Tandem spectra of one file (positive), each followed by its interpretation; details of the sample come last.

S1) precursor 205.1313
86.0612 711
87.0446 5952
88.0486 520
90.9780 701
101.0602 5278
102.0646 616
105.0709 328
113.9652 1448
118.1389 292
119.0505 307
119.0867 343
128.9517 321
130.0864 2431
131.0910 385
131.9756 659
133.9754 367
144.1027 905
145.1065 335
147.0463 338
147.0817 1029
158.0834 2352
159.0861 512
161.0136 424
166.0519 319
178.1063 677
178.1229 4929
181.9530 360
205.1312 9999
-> The ion is C10H18N2NaO+. This scan alone may not settle the call. Much of the strong signal is not assigned to this ion. It comes off at 3.0 min.

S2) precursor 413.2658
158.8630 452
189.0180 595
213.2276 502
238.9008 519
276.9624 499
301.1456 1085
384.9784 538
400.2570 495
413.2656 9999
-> Tentative composition C24H38NaO4+. It comes off at 1.4 min.

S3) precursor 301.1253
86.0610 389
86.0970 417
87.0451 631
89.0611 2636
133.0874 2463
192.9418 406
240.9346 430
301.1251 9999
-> By mass alone: 87.0451 C4H7O2+, 86.0970 C5H12N+, 86.0610 C4H8NO+. Often a marker: 86.0970 (leucine or isoleucine immonium); isomers are possible. It comes off at 1.6 min.

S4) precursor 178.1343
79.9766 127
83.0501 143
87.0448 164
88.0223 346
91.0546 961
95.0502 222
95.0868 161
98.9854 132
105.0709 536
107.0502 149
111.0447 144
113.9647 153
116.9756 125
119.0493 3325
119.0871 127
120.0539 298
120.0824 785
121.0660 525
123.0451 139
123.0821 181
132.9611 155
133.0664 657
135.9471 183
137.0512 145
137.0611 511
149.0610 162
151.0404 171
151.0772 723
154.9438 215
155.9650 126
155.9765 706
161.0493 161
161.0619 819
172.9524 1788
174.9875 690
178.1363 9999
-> By mass alone: 105.0709 C8H9+, 91.0546 C7H7+. Often a marker: 91.0546 (benzyl or tropylium); isomers are possible. It comes off at 1.5 min.

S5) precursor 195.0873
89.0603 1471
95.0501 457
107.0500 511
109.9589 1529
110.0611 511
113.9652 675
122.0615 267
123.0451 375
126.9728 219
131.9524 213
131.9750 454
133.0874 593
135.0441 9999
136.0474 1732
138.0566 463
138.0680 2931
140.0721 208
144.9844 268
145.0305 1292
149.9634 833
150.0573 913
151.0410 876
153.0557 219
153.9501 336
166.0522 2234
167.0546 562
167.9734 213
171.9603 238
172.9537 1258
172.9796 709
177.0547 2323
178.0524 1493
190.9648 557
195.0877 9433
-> Fragments: 110.0611 C6H8NO+, 95.0501 C6H7O+. Tentative composition C8H11N4O2+. It comes off at 1.8 min.

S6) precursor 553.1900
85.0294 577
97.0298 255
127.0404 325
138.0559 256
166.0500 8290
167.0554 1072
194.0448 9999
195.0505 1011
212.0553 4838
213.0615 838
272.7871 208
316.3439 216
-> Fragment formulas: 194.0448 C9H8NO4+, 166.0500 C8H8NO3+. [M+NH4]+ of C21H29NO15; a weak lead is DIBOA dihexose, COc1ccc2c(c1)OC(OC1OC(CO)C(O)C(OC3OC(CO)C(O)C(O)C3O)C1O)C(=O)N2O or something close to it. Likely class: Benzoxazines. (p = 0.53). It comes off at 1.9 min.
Possible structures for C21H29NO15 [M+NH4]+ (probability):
DIBOA dihexose, COc1ccc2c(c1)OC(OC1OC(CO)C(O)C(OC3OC(CO)C(O)C(O)C3O)C1O)C(=O)N2O 26%
COc1ccc2c(c1)OC(OC1OC(CO)C(O)C(O)C1O)C(=O)N2OC1OC(CO)C(O)C(O)C1O 13%
COc1ccc2c(c1)OC(OC1OC(COC3OC(CO)C(O)C(O)C3O)C(O)C(O)C1O)C(=O)N2O (in silico) 5%
COc1ccc2c(c1)OC(OC1OC(CO)C(OC3OC(CO)C(O)C(O)C3O)C(O)C1O)C(=O)N2O (in silico) 3%
DIMBOA + O-Hex-Hex, COc1ccc2c(c1)OC(OC1OC(CO)C(O)C(O)C1OC1OC(CO)C(O)C(O)C1O)C(=O)N2O (in silico) 3%
something else 50%

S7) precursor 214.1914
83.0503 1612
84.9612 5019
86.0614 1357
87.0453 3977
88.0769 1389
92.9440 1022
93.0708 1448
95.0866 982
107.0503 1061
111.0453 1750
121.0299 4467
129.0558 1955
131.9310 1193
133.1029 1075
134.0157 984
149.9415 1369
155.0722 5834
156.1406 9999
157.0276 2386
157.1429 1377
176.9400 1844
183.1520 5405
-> Unknown. It comes off at 2.9 min.

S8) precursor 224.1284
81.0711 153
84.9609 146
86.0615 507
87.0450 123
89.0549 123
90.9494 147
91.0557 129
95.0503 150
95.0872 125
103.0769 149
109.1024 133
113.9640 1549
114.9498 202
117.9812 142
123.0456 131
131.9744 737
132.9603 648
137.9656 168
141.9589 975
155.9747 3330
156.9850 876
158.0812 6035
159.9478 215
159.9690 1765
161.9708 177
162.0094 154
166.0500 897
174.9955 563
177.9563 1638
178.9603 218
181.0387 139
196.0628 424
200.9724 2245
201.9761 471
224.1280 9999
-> Fragments: 166.0500 C8H8NO3+, 158.0812 C7H12NO3+. Tentative composition C12H18NO3+. It comes off at 3.0 min.

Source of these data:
Source: Zea mays
Acquired on: Q-Exactive
Method: Q-Exactive LC-MS/MS
Title: 3D-Maize I
